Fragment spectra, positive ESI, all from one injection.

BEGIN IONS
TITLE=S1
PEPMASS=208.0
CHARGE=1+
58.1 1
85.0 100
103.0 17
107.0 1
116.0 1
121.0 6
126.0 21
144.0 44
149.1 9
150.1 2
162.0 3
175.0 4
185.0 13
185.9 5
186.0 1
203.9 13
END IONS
Reads as inorganic or metal-containing ion. Elutes at 5.9 min.

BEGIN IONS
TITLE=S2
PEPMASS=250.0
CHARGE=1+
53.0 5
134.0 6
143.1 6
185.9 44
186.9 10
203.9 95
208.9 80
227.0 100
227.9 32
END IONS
Reads as inorganic or metal-containing ion. Elutes at 5.9 min.

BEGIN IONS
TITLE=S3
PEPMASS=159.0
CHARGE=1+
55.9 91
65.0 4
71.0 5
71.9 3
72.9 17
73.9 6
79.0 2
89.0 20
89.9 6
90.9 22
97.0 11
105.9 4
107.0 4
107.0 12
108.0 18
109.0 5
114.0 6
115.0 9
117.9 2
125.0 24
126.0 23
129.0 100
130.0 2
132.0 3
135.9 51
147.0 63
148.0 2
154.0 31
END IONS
Reads as inorganic or metal-containing ion. Elutes at 5.9 min.

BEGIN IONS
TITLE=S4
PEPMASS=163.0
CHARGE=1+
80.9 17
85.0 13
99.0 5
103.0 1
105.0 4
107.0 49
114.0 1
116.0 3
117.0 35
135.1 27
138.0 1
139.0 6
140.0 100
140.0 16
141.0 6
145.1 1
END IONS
Reads as inorganic or metal-containing ion. This scan alone may not settle the call. Elutes at 5.9 min.

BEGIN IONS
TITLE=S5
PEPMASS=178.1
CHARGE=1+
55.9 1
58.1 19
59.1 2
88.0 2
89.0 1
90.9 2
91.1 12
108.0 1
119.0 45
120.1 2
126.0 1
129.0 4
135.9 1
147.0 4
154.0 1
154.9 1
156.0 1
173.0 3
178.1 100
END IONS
Ion formula probably C11H16NO+. Possibly formed in the source. Elutes at 5.9 min.

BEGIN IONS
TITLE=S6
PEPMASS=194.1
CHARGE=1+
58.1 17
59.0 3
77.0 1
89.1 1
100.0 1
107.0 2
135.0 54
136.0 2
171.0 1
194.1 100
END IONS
[M]+ of C11H16NO2; best candidate, uncertain: (4-carboxyphenyl)methyl-trimethylazanium, C[N+](C)(C)Cc1ccc(C(=O)O)cc1. Elutes at 5.8 min.
Possible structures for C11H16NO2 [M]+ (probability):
  57% (4-carboxyphenyl)methyl-trimethylazanium, C[N+](C)(C)Cc1ccc(C(=O)O)cc1
  6% (3-carboxyphenyl)methyl-trimethylazanium, C[N+](C)(C)Cc1cccc(C(=O)O)c1
  37% other

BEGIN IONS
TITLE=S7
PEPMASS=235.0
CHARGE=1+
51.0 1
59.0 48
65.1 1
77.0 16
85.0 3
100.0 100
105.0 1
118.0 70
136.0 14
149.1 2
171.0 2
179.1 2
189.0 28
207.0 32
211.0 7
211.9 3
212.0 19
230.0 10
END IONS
Reads as inorganic or metal-containing ion. Elutes at 5.8 min.

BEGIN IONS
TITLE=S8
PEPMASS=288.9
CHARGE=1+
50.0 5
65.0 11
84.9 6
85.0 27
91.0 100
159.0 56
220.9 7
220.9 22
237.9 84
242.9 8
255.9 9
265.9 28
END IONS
Reads as inorganic or metal-containing ion. Elutes at 5.9 min.

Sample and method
Acquired on: Q-Exactive plus
This injection: run type: standard; method: MS1 resolution 17K, TOP8; material: NIST standard mixture; dose: 0.0001 relative concentration
Data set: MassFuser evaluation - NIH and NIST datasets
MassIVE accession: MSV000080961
